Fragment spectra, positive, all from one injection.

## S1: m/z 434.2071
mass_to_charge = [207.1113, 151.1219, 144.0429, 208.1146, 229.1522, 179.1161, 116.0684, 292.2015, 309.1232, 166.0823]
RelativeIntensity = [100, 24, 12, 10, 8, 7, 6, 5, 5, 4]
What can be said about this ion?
Fragments with one fitting formula: 151.1219 C9H15N2+, 116.0684 C5H10NO2+. Retention time: 270 s.

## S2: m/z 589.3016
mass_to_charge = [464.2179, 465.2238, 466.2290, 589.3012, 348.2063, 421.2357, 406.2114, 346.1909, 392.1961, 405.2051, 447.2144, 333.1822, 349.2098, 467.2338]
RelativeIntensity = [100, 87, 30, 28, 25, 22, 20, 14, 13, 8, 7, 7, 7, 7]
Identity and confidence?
Ion C33H41N4O6+, likely [M+H]+ of C33H40N4O6; structure open. Likely class: Tetrapyrroles and derivatives. Estimated probability 0.87. Retention time: 275 s.
Peak formulas, by exact mass: 333.1822: C23H25O2+; 348.2063: C22H26N3O+; 447.2144: C28H31O5+; 464.2179: C31H30NO3+; 465.2238: C28H33O6+; 589.3012: C33H41N4O6+ precursor
Possible structures for C33H40N4O6 [M+H]+ (probability): CC=C1C(=CC2=NC(=Cc3[nH]c(CC4NC(=O)C(CC)=C4C)c(C)c3CCC(=O)O)C(CCC(=O)O)=C2C)NC(=O)C1C (in silico), p=0.13; none of these, p=0.87

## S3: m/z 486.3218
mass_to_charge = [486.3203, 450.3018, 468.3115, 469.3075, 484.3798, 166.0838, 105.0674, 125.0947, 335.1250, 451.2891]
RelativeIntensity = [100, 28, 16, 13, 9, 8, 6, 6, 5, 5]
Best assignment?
Composition C29H44NO5+; not identified further. A better scan would help confirm this. Retention time: 278 s.

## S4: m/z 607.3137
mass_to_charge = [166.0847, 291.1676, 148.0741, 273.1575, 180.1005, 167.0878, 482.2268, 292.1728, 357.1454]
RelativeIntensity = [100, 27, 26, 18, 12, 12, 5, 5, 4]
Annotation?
Ion C33H43N4O7+, likely [M+H]+ of C33H42N4O7; structure open. Likely class: Tetrapyrroles and derivatives. Estimated probability 0.73. Retention time: 283 s.
Peak formulas, by exact mass: 148.0741: C9H10NO+; 166.0847: C9H12NO2+; 180.1005: C10H14NO2+; 273.1575: C16H21N2O2+; 291.1676: C16H23N2O3+; 357.1454: C24H21O3+

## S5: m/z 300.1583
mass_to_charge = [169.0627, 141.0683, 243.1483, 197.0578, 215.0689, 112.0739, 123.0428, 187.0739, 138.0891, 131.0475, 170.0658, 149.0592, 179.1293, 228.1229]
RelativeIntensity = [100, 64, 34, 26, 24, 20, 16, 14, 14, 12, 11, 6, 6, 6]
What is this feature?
[M+H]+ of C18H21NO3; best candidate, uncertain: O=C(C=CC=CC=Cc1ccc(O)c(O)c1)N1CCCCC1. Estimated probability 0.52. Retention time: 286 s.
Peak formulas, by exact mass: 112.0739: C6H10NO+; 123.0428: C7H7O2+; 131.0475: C9H7O+; 138.0891: C8H12NO+; 141.0683: C11H9+; 149.0592: C9H9O2+; 169.0627: C12H9O+; 187.0739: C12H11O2+; 197.0578: C13H9O2+; 215.0689: C13H11O3+ (C5H11N lost)
Possible structures for C18H21NO3 [M+H]+ (probability): O=C(C=CC=CC=Cc1ccc(O)c(O)c1)N1CCCCC1, p=0.52; none of these, p=0.48

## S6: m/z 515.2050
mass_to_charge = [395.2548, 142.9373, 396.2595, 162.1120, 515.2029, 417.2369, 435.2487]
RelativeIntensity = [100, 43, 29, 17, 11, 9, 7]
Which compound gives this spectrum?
Ion formula probably C29H33ClN2NaO3+. This ion alone may not settle the call. Much of the strong signal is not assigned to this ion. Retention time: 291 s.

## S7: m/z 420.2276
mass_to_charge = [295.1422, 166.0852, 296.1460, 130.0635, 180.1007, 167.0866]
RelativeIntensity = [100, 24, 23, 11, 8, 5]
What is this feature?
Ion formula probably C25H30N3O3+. Estimated probability 0.61. Retention time: 301 s.
Peak formulas, by exact mass: 130.0635: C9H8N+; 166.0852: C9H12NO2+; 180.1007: C10H14NO2+; 295.1422: C18H19N2O2+

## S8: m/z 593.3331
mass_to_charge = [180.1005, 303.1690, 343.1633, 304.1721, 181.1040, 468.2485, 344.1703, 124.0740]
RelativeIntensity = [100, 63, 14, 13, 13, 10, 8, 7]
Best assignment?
[M+H]+ of C33H44N4O6; best candidate, uncertain: Urobilinogen, CCC1=C(C)C(Cc2[nH]c(Cc3[nH]c(CC4NC(=O)C(C)=C4CC)c(C)c3CCC(=O)O)c(CCC(=O)O)c2C)NC1=O. Likely class: Tetrapyrroles and derivatives. Estimated probability 0.65. Retention time: 317 s.
Peak formulas, by exact mass: 124.0740: C7H10NO+; 180.1005: C10H14NO2+; 344.1703: C22H22N3O+
Possible structures for C33H44N4O6 [M+H]+ (probability): Urobilinogen, CCC1=C(C)C(Cc2[nH]c(Cc3[nH]c(CC4NC(=O)C(C)=C4CC)c(C)c3CCC(=O)O)c(CCC(=O)O)c2C)NC1=O, p=0.65; CCC1=C(C)C(Cc2[nH]c(Cc3[nH]c(CC4NC(=O)C(CC)=C4C)c(C)c3CCC(=O)O)c(CCC(=O)O)c2C)NC1=O, p=0.06; none of these, p=0.29

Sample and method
Sample origin: Homo sapiens
Acquired on: maXis
Preparation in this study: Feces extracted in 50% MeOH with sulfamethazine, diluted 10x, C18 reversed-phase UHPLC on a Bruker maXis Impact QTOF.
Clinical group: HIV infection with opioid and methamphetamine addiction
Material: feces
Extract: 50% methanol
Treatment: no buffer
Method: C18 RP-UHPLC, Bruker maXis Impact
Title: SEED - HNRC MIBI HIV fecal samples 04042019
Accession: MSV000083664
